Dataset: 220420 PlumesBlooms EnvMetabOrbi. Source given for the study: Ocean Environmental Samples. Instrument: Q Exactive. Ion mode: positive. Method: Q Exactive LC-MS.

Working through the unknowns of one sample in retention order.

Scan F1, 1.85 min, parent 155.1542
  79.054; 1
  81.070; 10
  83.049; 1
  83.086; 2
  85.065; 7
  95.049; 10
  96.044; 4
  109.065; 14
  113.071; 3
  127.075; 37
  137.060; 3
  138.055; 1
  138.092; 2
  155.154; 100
Small ions: 83.086 C6H11+, 81.070 C6H9+. Formula: undetermined. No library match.

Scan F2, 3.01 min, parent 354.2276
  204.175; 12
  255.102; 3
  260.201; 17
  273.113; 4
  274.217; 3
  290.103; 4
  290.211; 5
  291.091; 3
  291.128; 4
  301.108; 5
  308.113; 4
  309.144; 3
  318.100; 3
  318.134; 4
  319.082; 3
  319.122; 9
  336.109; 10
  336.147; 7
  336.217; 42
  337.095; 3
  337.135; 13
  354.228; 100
Precursor loses H2O to 336.217, CH2O2 + H2O to 290.211. Likely formula C19H31NO5 ([M+H]+, ion C19H32NO5+).

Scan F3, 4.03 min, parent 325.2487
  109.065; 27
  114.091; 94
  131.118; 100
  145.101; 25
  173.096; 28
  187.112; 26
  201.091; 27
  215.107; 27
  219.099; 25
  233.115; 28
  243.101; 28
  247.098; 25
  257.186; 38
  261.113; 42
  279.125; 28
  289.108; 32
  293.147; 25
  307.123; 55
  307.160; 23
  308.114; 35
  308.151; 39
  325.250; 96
Precursor loses C5H8 to 257.186. Small ions: 145.101 C11H13+, 131.118 C6H15N2O+, 114.091 C6H12NO+, 109.065 C7H9O+. Formula: undetermined. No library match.

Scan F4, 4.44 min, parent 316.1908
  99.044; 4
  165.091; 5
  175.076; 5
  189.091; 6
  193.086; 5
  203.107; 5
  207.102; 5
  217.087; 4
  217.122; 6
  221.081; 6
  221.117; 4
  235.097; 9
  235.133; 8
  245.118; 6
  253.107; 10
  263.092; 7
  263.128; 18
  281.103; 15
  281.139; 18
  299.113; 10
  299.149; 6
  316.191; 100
Small ions: 165.091 C10H13O2+, 99.044 C5H7O2+. Formula: undetermined. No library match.

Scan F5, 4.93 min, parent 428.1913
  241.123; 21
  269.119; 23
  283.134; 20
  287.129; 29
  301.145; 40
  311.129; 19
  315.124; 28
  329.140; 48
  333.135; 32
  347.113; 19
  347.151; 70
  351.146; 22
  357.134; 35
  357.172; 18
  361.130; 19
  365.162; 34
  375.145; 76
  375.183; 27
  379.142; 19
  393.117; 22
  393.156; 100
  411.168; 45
Likely formula C20H26O9 ([M+NH4]+, ion C20H30NO9+).

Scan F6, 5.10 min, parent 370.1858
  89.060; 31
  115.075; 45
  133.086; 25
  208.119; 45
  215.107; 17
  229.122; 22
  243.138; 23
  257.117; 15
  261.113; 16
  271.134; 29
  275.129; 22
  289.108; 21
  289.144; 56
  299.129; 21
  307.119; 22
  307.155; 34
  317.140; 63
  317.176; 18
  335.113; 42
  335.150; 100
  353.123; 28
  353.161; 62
Likely formula C18H24O7 ([M+NH4]+, ion C18H28NO7+).

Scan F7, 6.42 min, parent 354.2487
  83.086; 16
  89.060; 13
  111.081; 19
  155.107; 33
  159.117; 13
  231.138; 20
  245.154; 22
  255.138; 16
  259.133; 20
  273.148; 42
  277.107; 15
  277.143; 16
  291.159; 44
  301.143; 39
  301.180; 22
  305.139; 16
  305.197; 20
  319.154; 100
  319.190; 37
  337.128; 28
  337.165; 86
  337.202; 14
Ion formula probably C16H36NO7+. The call may need more than this one scan. Much of the strong signal is not assigned to this ion.

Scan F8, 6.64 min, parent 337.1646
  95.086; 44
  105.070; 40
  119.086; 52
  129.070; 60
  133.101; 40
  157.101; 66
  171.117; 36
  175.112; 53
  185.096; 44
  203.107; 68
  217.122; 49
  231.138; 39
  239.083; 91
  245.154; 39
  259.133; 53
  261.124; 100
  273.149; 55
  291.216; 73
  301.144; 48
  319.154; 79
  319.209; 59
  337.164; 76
Precursor loses H2O to 319.154, CH2O2 + H2O to 273.149, C6H10O5 to 175.112, C6H12O6 to 157.101. Ion formula probably C18H25O6+.
